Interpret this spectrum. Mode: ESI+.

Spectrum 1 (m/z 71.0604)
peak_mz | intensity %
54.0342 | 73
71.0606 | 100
Likely formula C3H6N2 ([M+H]+, ion C3H7N2+). Confidence 0.98. Retention time: 4.8 min.
Ranked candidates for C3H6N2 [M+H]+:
- Aminopropionitrile, N#CCCN: 49%
- 3-iminoprop-1-en-2-amine, C=C(N)C=N: 4%
- 2-Imidazoline, C1=NCCN1: 3%
- other: 44%
Fragment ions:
- 54.0342 = C3H4N+ (NH3 lost)
- 71.0606 = C3H7N2+ (precursor)

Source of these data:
Mass spectrometer: Q Exactive HF
Preparation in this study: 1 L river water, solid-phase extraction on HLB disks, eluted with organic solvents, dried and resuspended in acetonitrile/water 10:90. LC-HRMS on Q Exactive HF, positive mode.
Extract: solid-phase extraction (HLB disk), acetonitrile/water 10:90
Setting: river, Luxembourg monitoring
Method: LC-HRMS Q Exactive HF, positive mode
Material: river surface water
Project: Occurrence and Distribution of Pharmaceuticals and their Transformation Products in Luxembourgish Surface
